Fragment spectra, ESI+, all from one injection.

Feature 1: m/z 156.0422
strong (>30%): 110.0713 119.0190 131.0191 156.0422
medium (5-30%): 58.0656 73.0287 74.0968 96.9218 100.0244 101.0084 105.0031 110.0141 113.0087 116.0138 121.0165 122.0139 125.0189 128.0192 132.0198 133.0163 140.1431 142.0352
Precursor loses H3PO4 to 58.0656. Best ion formula, uncertain: C3H11NO4P+. This spectrum alone may not be enough to confirm it. Much of the strong signal is not assigned to this ion. Elutes at 0.2 min.

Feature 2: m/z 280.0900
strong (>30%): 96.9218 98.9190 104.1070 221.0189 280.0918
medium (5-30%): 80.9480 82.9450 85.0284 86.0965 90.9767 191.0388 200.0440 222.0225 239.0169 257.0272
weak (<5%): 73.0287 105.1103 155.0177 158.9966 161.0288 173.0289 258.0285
By mass alone: 86.0965 C5H12N+, 85.0284 C4H5O2+. Commonly read as 86.0965 (leucine or isoleucine immonium), though other structures fit. Elutes at 0.2 min.

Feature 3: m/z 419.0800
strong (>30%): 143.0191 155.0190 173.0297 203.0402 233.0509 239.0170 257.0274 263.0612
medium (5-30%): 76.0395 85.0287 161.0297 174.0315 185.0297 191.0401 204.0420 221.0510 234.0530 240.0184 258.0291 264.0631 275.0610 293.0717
Precursor loses C6H10O5 to 257.0274, C6H12O6 to 239.0170. By mass alone: 85.0287 C4H5O2+, 76.0395 C2H6NO2+. Elutes at 0.3 min.

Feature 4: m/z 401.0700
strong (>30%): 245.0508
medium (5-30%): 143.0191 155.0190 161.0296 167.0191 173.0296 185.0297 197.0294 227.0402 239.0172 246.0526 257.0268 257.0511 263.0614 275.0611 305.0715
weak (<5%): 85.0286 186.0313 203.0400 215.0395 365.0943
Precursor loses C6H10O5 to 239.0172. Formula candidates: C10H18N4O11P+, score 0.12. Elutes at 0.3 min.

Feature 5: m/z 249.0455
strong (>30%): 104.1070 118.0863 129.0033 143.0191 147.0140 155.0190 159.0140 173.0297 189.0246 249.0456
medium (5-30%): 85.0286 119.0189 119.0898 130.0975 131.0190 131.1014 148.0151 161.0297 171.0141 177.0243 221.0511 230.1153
Precursor loses CO to 221.0511, C2H4O2 to 189.0246. Elutes at 0.3 min.

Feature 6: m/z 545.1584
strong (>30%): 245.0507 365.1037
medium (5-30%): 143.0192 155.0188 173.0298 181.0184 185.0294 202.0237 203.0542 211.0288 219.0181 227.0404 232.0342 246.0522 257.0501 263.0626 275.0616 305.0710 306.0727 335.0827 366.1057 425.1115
Formula candidates: C26H29N2O9S+, score 0.13. Elutes at 0.3 min.

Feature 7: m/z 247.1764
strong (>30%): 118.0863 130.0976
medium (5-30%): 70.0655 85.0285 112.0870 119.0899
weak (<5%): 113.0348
By mass alone: 130.0976 C5H12N3O+, 118.0863 C5H12NO2+, 112.0870 C5H10N3+, 70.0655 C4H8N+. Formula candidates: C10H23N4O3+, score 0.21. Elutes at 0.3 min.

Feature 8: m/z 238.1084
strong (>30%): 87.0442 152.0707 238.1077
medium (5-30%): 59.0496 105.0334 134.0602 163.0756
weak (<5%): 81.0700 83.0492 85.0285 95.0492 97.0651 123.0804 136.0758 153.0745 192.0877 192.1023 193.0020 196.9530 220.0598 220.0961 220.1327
Precursor loses C2H5NO2 to 163.0756. Best ion formula, uncertain: C12H16NO4+. Estimated probability 0.63. Elutes at 0.4 min.

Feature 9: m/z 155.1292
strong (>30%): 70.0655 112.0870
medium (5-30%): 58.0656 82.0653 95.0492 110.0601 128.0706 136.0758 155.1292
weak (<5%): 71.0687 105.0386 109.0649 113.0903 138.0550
Assigned ions: 112.0870 C5H10N3+, 70.0655 C4H8N+. C7H15N4+; most likely C7H14N4 as [M+H]+. No structure assigned. Estimated probability 0.85. Elutes at 0.4 min.

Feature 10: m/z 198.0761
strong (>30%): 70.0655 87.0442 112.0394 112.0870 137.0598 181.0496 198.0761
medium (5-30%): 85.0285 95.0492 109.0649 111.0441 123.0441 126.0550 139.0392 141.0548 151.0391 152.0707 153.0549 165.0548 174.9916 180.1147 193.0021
Probably not a sample metabolite as such: calcium adduct ion, CaC3H16N3O4+. Estimated probability 0.56. Elutes at 0.4 min.

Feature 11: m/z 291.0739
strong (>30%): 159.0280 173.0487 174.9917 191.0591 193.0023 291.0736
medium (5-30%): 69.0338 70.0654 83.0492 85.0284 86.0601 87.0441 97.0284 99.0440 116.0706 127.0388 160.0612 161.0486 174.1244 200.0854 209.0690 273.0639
Precursor loses H2O to 273.0639. By mass alone: 116.0706 C5H10NO2+, 97.0284 C5H5O2+, 87.0441 C4H7O2+, 86.0601 C4H8NO+, 85.0284 C4H5O2+, 83.0492 C5H7O+, 70.0654 C4H8N+, 69.0338 C4H5O+. Elutes at 0.4 min.

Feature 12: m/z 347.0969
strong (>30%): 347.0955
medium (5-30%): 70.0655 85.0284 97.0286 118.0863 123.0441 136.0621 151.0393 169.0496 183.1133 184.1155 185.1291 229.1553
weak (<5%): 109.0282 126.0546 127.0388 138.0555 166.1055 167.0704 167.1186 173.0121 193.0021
By mass alone: 167.1186 C9H15N2O+, 138.0555 C7H8NO2+, 118.0863 C5H12NO2+, 97.0286 C5H5O2+, 85.0284 C4H5O2+, 70.0655 C4H8N+. Commonly read as 70.0655 (proline immonium), though other structures fit. Elutes at 0.4 min.

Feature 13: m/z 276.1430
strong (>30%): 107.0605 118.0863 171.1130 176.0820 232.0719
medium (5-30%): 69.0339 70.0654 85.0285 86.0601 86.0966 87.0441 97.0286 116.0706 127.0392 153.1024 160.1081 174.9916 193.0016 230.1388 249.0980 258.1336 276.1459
Precursor loses H2O to 258.1336. Ion formula C12H22NO6+; adduct and structure open. A better scan would help confirm this. Much of the strong signal is not assigned to this ion. Elutes at 0.4 min.

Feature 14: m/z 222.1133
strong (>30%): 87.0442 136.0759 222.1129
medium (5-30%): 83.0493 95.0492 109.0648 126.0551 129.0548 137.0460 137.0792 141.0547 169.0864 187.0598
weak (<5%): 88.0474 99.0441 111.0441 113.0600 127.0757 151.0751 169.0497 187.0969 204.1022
C12H16NO3+; most likely C12H15NO3 as [M+H]+. No structure assigned. Estimated probability 0.83. Elutes at 0.4 min.

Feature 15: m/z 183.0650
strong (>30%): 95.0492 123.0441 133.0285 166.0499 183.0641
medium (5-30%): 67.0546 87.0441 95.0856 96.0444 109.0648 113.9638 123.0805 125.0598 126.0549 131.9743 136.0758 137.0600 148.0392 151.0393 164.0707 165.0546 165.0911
Precursor loses CH4O to 151.0393, CH2O2 to 137.0600, C2H4O2 to 123.0441, C2H2O3 to 109.0648. Ion formula C9H11O4+; adduct and structure open. A better scan would help confirm this. Estimated probability 0.97. Elutes at 0.4 min.
Possible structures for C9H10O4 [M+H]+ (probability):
Syringaldehyde, COc1cc(C=O)cc(OC)c1O: 23%
none of these: 77%

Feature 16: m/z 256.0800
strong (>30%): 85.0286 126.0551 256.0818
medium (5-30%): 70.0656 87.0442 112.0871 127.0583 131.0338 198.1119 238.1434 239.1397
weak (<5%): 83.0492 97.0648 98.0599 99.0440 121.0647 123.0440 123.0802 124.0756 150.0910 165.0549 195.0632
Tentatively Diroximel, COC(=O)C=CC(=O)OCCN1C(=O)CCC1=O or a related isomer (C11H13NO6, [M+H]+). Estimated probability 0.57. Elutes at 0.4 min.
Possible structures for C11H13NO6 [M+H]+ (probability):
Diroximel, COC(=O)C=CC(=O)OCCN1C(=O)CCC1=O: 16%
none of these: 84%

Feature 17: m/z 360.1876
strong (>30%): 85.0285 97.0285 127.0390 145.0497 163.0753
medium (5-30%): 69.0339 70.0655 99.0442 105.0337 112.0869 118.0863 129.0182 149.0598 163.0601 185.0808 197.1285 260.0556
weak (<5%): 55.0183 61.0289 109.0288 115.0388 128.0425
Best ion formula, uncertain: C13H30NO10+. A better scan would help confirm this. Estimated probability 0.79. Elutes at 0.4 min.

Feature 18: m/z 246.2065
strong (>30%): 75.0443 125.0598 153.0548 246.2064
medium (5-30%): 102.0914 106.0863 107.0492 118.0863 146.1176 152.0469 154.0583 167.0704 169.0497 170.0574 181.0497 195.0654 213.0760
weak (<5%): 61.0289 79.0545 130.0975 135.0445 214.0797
Best ion formula, uncertain: C13H28NO3+. Much of the strong signal is not assigned to this ion. Elutes at 0.4 min.

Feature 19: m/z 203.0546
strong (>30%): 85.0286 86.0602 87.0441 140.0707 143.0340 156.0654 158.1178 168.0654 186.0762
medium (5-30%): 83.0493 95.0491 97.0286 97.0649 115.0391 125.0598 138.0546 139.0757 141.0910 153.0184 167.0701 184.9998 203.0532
Precursor loses C2H4O2 to 143.0340. Ion formula C8H11O6+; adduct and structure open. A better scan would help confirm this. Much of the strong signal is not assigned to this ion. Elutes at 0.4 min.

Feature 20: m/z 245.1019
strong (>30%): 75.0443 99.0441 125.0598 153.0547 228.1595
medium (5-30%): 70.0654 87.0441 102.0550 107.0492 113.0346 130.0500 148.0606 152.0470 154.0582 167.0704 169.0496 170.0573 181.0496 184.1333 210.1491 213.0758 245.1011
Precursor loses CH4O to 213.0758, C6H10O4 to 99.0441. By mass alone: 153.0547 C8H9O3+, 125.0598 C7H9O2+, 113.0346 C4H5N2O2+, 107.0492 C7H7O+, 99.0441 C5H7O2+, 87.0441 C4H7O2+, 75.0443 C3H7O2+, 70.0654 C4H8N+. Elutes at 0.5 min.

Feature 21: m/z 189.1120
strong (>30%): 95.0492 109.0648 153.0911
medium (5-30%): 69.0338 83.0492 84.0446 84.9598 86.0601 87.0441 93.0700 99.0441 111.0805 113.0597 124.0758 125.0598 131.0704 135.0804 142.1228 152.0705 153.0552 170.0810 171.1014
Precursor loses 2 H2O to 153.0911. C9H17O4+; most likely C9H16O4 as [M+H]+. No structure assigned. Estimated probability 0.80. Elutes at 0.5 min.

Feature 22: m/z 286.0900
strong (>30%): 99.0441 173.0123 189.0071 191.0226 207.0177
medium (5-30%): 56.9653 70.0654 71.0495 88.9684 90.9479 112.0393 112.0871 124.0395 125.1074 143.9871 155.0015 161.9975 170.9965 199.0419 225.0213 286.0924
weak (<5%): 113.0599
Best ion formula, uncertain: C10H17NNaO7+. Another ion of the same compound would help confirm this. Much of the strong signal is not assigned to this ion. Elutes at 0.5 min.

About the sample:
Sample origin: Homo sapiens
MS platform: Q Exactive
Sample: extract: ethanol-water (9:1); time: day 7; material: oral cavity swab; method: C18 reverse phase, positive ESI, Q Exactive
